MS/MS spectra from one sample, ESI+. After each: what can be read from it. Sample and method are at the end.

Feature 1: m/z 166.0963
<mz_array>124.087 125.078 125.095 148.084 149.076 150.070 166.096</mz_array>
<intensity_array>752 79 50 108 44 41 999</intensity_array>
<annotation>"C6H10N3+ (loss of C2H2O)" "" "" "" "" "" "C8H12N3O+ precursor"</annotation>
Annotation: C8H12N3O+; most likely C8H11N3O as [M+H]+. No structure assigned. This scan alone may not settle the call. RT = 17.0 min.
Ranked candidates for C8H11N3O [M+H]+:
- 7% N-(2,5-dimethylpyrimidin-4-yl)acetamide, CC(=O)Nc1nc(C)ncc1C (in silico)
- 6% N-(2,6-dimethylpyrimidin-4-yl)acetamide, CC(=O)Nc1cc(C)nc(C)n1 (in silico)
- 5% N-(4,6-dimethylpyrimidin-2-yl)acetamide, CC(=O)Nc1nc(C)cc(C)n1
- 82% something else

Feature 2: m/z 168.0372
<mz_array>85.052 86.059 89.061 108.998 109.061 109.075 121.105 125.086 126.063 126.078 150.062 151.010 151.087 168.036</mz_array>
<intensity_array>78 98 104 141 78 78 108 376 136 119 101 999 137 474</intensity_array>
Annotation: Precursor loses NH3 to 151.010. RT = 17.1 min

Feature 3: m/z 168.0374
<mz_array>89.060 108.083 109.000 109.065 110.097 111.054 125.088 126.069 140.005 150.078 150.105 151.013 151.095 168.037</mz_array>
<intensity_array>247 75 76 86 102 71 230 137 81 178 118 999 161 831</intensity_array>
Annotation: Fragments with one fitting formula: 89.060 C4H9O2+. RT = 17.3 min

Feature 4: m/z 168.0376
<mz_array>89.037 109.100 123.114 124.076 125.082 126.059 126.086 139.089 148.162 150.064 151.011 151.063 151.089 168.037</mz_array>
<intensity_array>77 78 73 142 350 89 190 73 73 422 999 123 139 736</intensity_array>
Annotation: Precursor loses NH3 to 151.011. RT = 17.3 min

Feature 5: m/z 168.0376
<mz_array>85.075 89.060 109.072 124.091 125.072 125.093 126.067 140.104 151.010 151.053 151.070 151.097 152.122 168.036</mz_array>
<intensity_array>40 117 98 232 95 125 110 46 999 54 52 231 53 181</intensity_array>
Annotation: Precursor loses NH3 to 151.010. RT = 17.3 min

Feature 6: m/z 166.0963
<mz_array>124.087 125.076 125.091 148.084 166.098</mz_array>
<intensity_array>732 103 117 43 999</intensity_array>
<annotation>"C6H10N3+ (loss of C2H2O)" "" "" "" "C8H12N3O+ precursor"</annotation>
Annotation: C8H12N3O+; most likely C8H11N3O as [M+H]+. No structure assigned. This scan alone may not settle the call. RT = 17.5 min.
Ranked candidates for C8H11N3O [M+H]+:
- 7% CC(=O)Nc1ccc(C)c(N)n1 (in silico)
- 3% CC(=O)Nc1cc(C)cc(N)n1 (in silico)
- 3% CC(=O)Nc1nc(N)ccc1C (in silico)
- 87% something else

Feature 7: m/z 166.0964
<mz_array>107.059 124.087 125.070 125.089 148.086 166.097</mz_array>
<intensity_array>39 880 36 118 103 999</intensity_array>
<annotation>"C6H7N2+ (loss of C2H5NO)" "C6H10N3+ (loss of C2H2O)" "C6H9N2O+ (loss of C2H3N)" "" "C8H10N3+ (loss of H2O)" "C8H12N3O+ precursor"</annotation>
Annotation: C8H12N3O+; most likely C8H11N3O as [M+H]+. No structure assigned. This scan alone may not settle the call. RT = 17.6 min

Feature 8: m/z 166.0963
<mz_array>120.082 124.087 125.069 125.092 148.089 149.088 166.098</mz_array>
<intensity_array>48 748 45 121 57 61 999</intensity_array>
<annotation>"" "C6H10N3+ (loss of C2H2O)" "C6H9N2O+ (loss of C2H3N)" "" "" "" "C8H12N3O+ precursor"</annotation>
Annotation: C8H12N3O+; most likely C8H11N3O as [M+H]+. No structure assigned. This scan alone may not settle the call. RT = 17.6 min

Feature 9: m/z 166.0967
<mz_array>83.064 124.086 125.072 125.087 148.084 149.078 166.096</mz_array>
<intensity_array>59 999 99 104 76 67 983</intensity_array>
<annotation>"" "C6H10N3+ (loss of C2H2O)" "C6H9N2O+ (loss of C2H3N)" "" "" "" "C8H12N3O+ precursor"</annotation>
Annotation: C8H12N3O+; most likely C8H11N3O as [M+H]+. No structure assigned. This scan alone may not settle the call. RT = 17.6 min

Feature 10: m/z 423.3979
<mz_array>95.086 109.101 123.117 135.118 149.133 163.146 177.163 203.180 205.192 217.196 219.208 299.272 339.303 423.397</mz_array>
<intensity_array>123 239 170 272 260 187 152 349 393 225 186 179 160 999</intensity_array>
<annotation>"C7H11+" "C8H13+" "C9H15+" "C10H15+" "C11H17+" "C12H19+" "C13H21+" "C15H23+" "C15H25+" "C16H25+" "C16H27+" "C22H35+" "C25H39+ (loss of C6H12)" "C31H51+ precursor"</annotation>
Annotation: Ion formula probably C31H51+. RT = 17.6 min

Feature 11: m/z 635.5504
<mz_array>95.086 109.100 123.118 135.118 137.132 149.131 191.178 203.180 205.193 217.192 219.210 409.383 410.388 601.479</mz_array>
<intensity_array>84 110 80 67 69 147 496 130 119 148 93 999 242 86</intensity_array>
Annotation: Fragments with one fitting formula: 135.118 C10H15+, 123.118 C9H15+, 95.086 C7H11+. RT = 17.7 min

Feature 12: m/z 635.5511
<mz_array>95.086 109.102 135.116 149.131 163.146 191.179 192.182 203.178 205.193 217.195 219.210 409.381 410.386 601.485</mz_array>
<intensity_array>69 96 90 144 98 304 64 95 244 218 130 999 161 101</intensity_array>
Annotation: Fragments with one fitting formula: 109.102 C8H13+, 95.086 C7H11+. RT = 17.8 min

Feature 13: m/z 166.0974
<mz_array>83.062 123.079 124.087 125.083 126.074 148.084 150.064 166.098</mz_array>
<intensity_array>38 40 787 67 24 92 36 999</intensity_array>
<annotation>"" "" "C6H10N3+ (loss of C2H2O)" "" "" "" "" "C8H12N3O+ precursor"</annotation>
Annotation: C8H12N3O+; most likely C8H11N3O as [M+H]+. No structure assigned. This scan alone may not settle the call. RT = 17.8 min.
Ranked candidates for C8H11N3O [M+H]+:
- 7% CC(=O)Nc1ccc(C)c(N)n1 (in silico)
- 3% CC(=O)Nc1cc(C)cc(N)n1 (in silico)
- 3% CC(=O)Nc1nc(N)ccc1C (in silico)
- 87% something else

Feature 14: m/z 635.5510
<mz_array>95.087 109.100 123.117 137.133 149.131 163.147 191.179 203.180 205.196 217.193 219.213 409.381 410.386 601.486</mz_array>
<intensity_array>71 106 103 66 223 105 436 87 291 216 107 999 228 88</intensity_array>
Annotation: Fragments with one fitting formula: 137.133 C10H17+, 123.117 C9H15+, 95.087 C7H11+. RT = 17.8 min

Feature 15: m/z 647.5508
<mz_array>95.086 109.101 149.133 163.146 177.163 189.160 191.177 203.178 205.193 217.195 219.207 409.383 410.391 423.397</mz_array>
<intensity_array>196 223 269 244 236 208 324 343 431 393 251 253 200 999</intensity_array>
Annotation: Fragments with one fitting formula: 149.133 C11H17+, 95.086 C7H11+. RT = 17.8 min

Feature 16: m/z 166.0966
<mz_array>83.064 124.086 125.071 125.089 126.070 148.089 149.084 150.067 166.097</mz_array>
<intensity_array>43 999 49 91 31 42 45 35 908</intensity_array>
<annotation>"" "C6H10N3+ (loss of C2H2O)" "C6H9N2O+ (loss of C2H3N)" "" "" "" "" "" "C8H12N3O+ precursor"</annotation>
Annotation: C8H12N3O+; most likely C8H11N3O as [M+H]+. No structure assigned. This scan alone may not settle the call. RT = 17.8 min.
Ranked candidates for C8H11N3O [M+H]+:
- 7% CC(=O)Nc1ccc(C)c(N)n1 (in silico)
- 3% CC(=O)Nc1cc(C)cc(N)n1 (in silico)
- 3% CC(=O)Nc1nc(N)ccc1C (in silico)
- 87% something else

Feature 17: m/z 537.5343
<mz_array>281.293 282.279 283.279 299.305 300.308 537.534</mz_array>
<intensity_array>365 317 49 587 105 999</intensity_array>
<annotation>"C18H37N2+" "C18H36NO+" "" "C18H39N2O+" "" "C34H69N2O2+ precursor"</annotation>
Annotation: Tentatively N-[2-(hexadecanoylamino)ethyl]hexadecanamide, CCCCCCCCCCCCCCCC(=O)NCCNC(=O)CCCCCCCCCCCCCCC or a related isomer (C34H68N2O2, [M+H]+). Class: Fatty Acyls. RT = 17.8 min.
Ranked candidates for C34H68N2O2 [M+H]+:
- 66% N-[2-(hexadecanoylamino)ethyl]hexadecanamide, CCCCCCCCCCCCCCCC(=O)NCCNC(=O)CCCCCCCCCCCCCCC
- 34% something else

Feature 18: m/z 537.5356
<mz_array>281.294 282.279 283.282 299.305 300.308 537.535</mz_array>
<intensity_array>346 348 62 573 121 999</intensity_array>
<annotation>"C18H37N2+" "C18H36NO+" "" "C18H39N2O+" "" "C34H69N2O2+ precursor"</annotation>
Annotation: Tentatively N-[2-(hexadecanoylamino)ethyl]hexadecanamide, CCCCCCCCCCCCCCCC(=O)NCCNC(=O)CCCCCCCCCCCCCCC or a related isomer (C34H68N2O2, [M+H]+). RT = 17.9 min.
Ranked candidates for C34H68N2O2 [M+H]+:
- 66% N-[2-(hexadecanoylamino)ethyl]hexadecanamide, CCCCCCCCCCCCCCCC(=O)NCCNC(=O)CCCCCCCCCCCCCCC
- 34% something else

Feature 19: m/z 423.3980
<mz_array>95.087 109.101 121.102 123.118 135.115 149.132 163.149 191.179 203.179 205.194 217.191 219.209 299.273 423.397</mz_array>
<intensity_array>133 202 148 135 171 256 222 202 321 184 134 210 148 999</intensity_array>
<annotation>"C7H11+" "C8H13+" "C9H13+" "C9H15+" "C10H15+" "C11H17+" "C12H19+" "C14H23+" "C15H23+" "C15H25+" "" "C16H27+" "C22H35+" "C31H51+ precursor"</annotation>
Annotation: Ion formula probably C31H51+. RT = 17.9 min

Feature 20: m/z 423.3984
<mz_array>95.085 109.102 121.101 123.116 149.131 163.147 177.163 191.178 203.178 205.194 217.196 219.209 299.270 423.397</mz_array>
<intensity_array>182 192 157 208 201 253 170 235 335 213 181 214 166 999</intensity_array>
<annotation>"C7H11+" "C8H13+" "C9H13+" "C9H15+" "C11H17+" "C12H19+" "C13H21+" "C14H23+" "C15H23+" "C15H25+" "C16H25+" "C16H27+" "C22H35+" "C31H51+ precursor"</annotation>
Annotation: Ion formula probably C31H51+. RT = 17.9 min

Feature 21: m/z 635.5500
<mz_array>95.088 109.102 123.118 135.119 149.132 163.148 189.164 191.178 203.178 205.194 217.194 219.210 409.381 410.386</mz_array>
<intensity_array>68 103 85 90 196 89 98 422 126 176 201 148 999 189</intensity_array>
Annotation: Ion formula probably C40H73O5+. The selected precursor is its M+2 isotope peak. RT = 18.0 min

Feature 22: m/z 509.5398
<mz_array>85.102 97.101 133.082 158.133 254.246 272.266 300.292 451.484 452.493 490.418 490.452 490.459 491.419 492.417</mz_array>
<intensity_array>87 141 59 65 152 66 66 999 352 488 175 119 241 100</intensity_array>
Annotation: Fragments with one fitting formula: 97.101 C7H13+, 85.102 C6H13+. RT = 18.0 min

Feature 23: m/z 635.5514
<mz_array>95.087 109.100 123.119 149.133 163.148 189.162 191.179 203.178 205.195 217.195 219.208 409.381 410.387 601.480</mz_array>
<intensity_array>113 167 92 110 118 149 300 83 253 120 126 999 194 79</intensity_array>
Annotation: Ion formula probably C40H73O5+. The selected precursor is its M+2 isotope peak. RT = 18.0 min

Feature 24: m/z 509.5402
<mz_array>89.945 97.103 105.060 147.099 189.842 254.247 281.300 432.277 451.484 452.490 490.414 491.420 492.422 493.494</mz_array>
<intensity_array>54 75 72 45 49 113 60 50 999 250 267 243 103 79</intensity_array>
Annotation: Fragments with one fitting formula: 97.103 C7H13+. Ranked ion formulas (unconfirmed): C33H69N2O+ (46% of fragment height). RT = 18.0 min

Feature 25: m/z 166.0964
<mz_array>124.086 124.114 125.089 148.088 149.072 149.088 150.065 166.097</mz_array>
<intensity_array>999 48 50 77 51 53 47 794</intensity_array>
<annotation>"C6H10N3+ (loss of C2H2O)" "" "" "C8H10N3+ (loss of H2O)" "C8H9N2O+ (loss of NH3)" "" "C7H8N3O+ (loss of CH4)" "C8H12N3O+ precursor"</annotation>
Annotation: C8H12N3O+; most likely C8H11N3O as [M+H]+. No structure assigned. RT = 18.0 min.
Ranked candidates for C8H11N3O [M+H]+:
- 8% CC(=O)Nc1ccc(C)c(N)n1 (in silico)
- 4% CC(=O)Nc1cc(C)cc(N)n1 (in silico)
- 3% CC(=O)Nc1nc(N)ccc1C (in silico)
- 85% something else

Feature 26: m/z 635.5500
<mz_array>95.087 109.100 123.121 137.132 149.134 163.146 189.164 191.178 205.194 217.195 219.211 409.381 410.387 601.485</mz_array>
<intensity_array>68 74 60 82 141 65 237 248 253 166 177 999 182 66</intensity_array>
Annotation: Ion formula probably C40H73O5+. The selected precursor is its M+2 isotope peak. RT = 18.0 min

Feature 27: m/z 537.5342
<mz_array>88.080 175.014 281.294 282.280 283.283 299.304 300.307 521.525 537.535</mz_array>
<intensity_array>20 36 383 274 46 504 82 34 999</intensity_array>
<annotation>"" "" "C18H37N2+" "C18H36NO+" "" "C18H39N2O+" "" "" "C34H69N2O2+ precursor"</annotation>
Annotation: Tentatively N-[2-(hexadecanoylamino)ethyl]hexadecanamide, CCCCCCCCCCCCCCCC(=O)NCCNC(=O)CCCCCCCCCCCCCCC or a related isomer (C34H68N2O2, [M+H]+). RT = 18.1 min.
Ranked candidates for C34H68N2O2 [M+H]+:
- 65% N-[2-(hexadecanoylamino)ethyl]hexadecanamide, CCCCCCCCCCCCCCCC(=O)NCCNC(=O)CCCCCCCCCCCCCCC
- 35% something else

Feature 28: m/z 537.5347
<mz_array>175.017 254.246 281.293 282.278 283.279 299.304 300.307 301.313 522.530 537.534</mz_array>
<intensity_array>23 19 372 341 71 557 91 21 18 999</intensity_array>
<annotation>"" "" "C18H37N2+" "C18H36NO+" "" "C18H39N2O+" "" "" "" "C34H69N2O2+ precursor"</annotation>
Annotation: Tentatively N-[2-(hexadecanoylamino)ethyl]hexadecanamide, CCCCCCCCCCCCCCCC(=O)NCCNC(=O)CCCCCCCCCCCCCCC or a related isomer (C34H68N2O2, [M+H]+). RT = 18.1 min.
Ranked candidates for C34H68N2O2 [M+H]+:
- 65% N-[2-(hexadecanoylamino)ethyl]hexadecanamide, CCCCCCCCCCCCCCCC(=O)NCCNC(=O)CCCCCCCCCCCCCCC
- 35% something else

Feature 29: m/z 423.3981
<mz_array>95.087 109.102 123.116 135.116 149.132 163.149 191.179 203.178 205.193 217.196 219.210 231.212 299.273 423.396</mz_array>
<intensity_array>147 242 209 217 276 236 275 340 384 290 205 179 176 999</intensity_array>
<annotation>"C7H11+" "C8H13+" "C9H15+" "C10H15+" "C11H17+" "C12H19+" "C14H23+" "C15H23+" "C15H25+" "C16H25+" "C16H27+" "C17H27+" "C22H35+" "C31H51+ precursor"</annotation>
Annotation: Ion formula probably C31H51+. RT = 18.2 min

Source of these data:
Acquired on: Maxis II q-TOF
Run type: blank
Title: Various plant parts
Keywords: Euphorbia, LC-MS
